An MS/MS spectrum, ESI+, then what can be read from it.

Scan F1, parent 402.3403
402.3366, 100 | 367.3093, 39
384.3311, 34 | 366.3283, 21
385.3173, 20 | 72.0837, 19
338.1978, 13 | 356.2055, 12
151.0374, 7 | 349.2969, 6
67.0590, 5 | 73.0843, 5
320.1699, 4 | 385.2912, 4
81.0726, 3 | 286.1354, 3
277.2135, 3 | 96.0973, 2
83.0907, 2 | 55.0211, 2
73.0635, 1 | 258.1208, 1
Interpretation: Best ion formula, uncertain: C22H45N2O4+. What was isolated is the M+1 isotope of that ion. Elutes at 20.0 min.

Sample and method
Source given for the study: vinegar
Instrument: Agilent 5977B,  TripleTOF5600
This injection: material: commercial vinegar
Study: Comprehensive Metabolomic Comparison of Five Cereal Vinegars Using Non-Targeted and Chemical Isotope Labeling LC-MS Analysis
